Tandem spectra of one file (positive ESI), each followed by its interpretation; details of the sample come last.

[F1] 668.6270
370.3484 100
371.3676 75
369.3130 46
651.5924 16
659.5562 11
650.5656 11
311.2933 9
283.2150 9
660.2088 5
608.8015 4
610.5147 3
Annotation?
Best ion formula, uncertain: C45H80NO2+. The selected precursor is its M+2 isotope peak. Estimated probability 0.57. Retention 1697 s.

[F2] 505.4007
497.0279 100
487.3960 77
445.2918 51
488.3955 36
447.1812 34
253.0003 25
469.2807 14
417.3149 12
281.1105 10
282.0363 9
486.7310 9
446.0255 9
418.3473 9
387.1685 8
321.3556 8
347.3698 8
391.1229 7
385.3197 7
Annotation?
Best ion formula, uncertain: C30H53N2O4+. This scan alone may not settle the call. Retention 1609 s.

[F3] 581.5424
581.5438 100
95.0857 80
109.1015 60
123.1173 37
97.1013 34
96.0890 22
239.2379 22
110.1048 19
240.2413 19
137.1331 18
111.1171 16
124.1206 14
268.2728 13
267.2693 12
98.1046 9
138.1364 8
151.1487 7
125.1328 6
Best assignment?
Best ion formula, uncertain: C37H71O4+. Retention 1440 s.

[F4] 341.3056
341.3059 100 precursor
95.0856 11 C7H11+
285.2799 10 C18H37O2+
109.1014 8 C8H13+
97.1012 6 C7H13+
123.1172 4 C9H15+
111.1170 3 C8H15+
267.2693 2 C18H35O+
137.1329 2 C10H17+
103.0754 1 C5H11O2+
249.2588 1 C18H33+
324.9865 1
117.0916 1 C6H13O2+
151.1478 1 C11H19+
201.1864 1 C12H25O2+
125.1323 1 C9H17+
173.1537 1 C10H21O2+
187.1690 1 C11H23O2+
Best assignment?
Likely the lipid MG 18:0 (C21H42O4, [M+H-H2O]+). Estimated probability 0.83. Retention 1442 s.

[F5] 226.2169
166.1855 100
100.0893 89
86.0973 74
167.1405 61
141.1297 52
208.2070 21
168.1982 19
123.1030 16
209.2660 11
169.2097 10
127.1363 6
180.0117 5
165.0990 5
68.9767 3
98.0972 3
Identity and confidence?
Best ion formula, uncertain: C14H28NO+. Retention 1500 s.

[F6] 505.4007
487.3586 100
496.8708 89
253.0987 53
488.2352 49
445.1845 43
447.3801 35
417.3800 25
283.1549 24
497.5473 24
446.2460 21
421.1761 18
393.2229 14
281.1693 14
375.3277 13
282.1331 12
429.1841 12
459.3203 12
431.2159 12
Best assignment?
Best ion formula, uncertain: C30H53N2O4+. This scan alone may not settle the call. Retention 1540 s.

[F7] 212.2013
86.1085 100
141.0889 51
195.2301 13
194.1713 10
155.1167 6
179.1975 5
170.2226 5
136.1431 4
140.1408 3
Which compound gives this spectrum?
Best ion formula, uncertain: C13H26NO+. Estimated probability 0.79. Retention 1549 s.

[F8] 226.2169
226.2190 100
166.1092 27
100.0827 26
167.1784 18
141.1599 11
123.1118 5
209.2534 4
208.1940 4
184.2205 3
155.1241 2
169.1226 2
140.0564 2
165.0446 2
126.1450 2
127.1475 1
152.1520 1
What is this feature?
Best ion formula, uncertain: C14H28NO+. This scan alone may not settle the call. Retention 1570 s.

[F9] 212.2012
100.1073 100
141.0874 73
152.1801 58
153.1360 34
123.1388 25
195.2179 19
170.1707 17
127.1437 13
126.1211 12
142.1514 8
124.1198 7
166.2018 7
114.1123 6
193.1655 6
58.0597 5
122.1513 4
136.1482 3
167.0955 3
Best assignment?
Best ion formula, uncertain: C13H26NO+. This scan alone may not settle the call. Retention 1683 s.

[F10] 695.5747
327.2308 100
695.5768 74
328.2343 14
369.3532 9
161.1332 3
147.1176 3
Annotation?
Likely the lipid CE 20:4 (C47H76O2, [M+Na]+). Estimated probability 0.80. Retention 1676 s.

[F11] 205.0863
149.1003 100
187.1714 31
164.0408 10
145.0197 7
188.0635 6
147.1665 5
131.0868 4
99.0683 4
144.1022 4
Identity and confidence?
Best ion formula, uncertain: C12H13O3+. This scan alone may not settle the call. Retention 1723 s.

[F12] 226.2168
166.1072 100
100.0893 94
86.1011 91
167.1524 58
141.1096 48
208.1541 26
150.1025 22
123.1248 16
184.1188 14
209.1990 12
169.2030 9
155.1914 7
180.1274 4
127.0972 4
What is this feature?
Best ion formula, uncertain: C14H28NO+. This scan alone may not settle the call. Retention 1449 s.

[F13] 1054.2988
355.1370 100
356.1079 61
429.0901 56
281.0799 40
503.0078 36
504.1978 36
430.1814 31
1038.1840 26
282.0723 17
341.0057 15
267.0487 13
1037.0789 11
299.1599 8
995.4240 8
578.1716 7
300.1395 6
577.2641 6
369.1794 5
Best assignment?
Reads as siloxane background ion. This scan alone may not settle the call. Estimated probability 0.93. Retention 1501 s.

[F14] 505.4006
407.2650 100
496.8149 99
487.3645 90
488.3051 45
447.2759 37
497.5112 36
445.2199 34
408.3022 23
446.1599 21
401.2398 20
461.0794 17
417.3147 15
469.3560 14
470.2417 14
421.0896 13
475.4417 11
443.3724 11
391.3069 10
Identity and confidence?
Best ion formula, uncertain: C30H53N2O4+. This scan alone may not settle the call. Retention 1445 s.

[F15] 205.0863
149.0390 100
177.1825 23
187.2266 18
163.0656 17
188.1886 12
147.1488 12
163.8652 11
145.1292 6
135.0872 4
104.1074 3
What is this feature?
Best ion formula, uncertain: C12H13O3+. This scan alone may not settle the call. Retention 1639 s.

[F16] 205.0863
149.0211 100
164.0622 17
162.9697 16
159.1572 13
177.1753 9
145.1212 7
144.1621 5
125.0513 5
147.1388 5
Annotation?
Best ion formula, uncertain: C12H13O3+. This scan alone may not settle the call. Much of the strong signal is not assigned to this ion. Retention 1552 s.

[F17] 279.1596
149.0238 100 C8H5O3+
279.1579 10 precursor
What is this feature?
Ion C16H23O4+, likely [M+H]+ of C16H22O4; structure open. Likely class: Benzene and substituted derivatives. Estimated probability 0.85. Retention 1565 s.
Candidates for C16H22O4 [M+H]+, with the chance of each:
Diisobutyl phthalate, CC(C)COC(=O)c1ccccc1C(=O)OCC(C)C 30%
Octyl hydrogen phthalate, CCCCCCCCOC(=O)c1ccccc1C(=O)O 4%
Dibutyl phthalate, CCCCOC(=O)c1ccccc1C(=O)OCCCC 4%
not listed 62%

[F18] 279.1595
149.0238 100 C8H5O3+
279.1563 5 precursor
Best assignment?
Ion C16H23O4+, likely [M+H]+ of C16H22O4; structure open. Likely class: Benzene and substituted derivatives. Estimated probability 0.84. Retention 1640 s.
Candidates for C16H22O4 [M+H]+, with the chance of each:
Diisobutyl phthalate, CC(C)COC(=O)c1ccccc1C(=O)OCC(C)C 21%
Dibutyl phthalate, CCCCOC(=O)c1ccccc1C(=O)OCCCC 6%
Octyl hydrogen phthalate, CCCCCCCCOC(=O)c1ccccc1C(=O)O 6%
not listed 67%

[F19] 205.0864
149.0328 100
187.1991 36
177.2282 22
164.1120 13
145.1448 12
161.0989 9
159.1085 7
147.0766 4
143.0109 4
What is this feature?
Best ion formula, uncertain: C12H13O3+. This scan alone may not settle the call. Much of the strong signal is not assigned to this ion. Retention 1515 s.

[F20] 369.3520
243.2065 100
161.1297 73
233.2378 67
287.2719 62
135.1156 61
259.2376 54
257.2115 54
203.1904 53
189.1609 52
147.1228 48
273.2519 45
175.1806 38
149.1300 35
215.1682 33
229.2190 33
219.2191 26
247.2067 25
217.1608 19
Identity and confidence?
Best ion formula, uncertain: C27H45+. This scan alone may not settle the call. Much of the strong signal is not assigned to this ion. Retention 1649 s.

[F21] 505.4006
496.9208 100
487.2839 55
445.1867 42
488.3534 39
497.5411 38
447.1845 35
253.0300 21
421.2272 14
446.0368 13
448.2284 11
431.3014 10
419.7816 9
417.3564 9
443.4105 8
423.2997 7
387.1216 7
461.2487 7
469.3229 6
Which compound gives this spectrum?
Best ion formula, uncertain: C30H53N2O4+. This scan alone may not settle the call. Retention 1507 s.

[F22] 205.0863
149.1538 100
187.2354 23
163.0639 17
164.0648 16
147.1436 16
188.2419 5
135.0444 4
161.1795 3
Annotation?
Best ion formula, uncertain: C12H13O3+. This scan alone may not settle the call. Much of the strong signal is not assigned to this ion. Retention 1588 s.

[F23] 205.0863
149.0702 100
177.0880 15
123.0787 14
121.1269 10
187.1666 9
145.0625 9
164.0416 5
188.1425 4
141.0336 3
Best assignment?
Best ion formula, uncertain: C12H13O3+. This scan alone may not settle the call. Much of the strong signal is not assigned to this ion. Retention 1675 s.

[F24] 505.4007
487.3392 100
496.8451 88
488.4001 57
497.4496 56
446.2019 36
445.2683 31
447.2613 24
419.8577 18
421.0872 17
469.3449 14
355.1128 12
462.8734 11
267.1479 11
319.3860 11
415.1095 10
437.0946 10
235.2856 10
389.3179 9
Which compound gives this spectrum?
Best ion formula, uncertain: C30H53N2O4+. This scan alone may not settle the call. Retention 1674 s.

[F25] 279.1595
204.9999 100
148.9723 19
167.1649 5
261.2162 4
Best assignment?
The ion is C16H23O4+. This scan alone may not settle the call. Much of the strong signal is not assigned to this ion. Retention 1713 s.

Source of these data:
Organism or sample type: Homo sapiens
MS platform: LTQ Velos ETD
Material: cerebrospinal fluid
Method: lipidomics LC-MS/MS positive mode
Clinical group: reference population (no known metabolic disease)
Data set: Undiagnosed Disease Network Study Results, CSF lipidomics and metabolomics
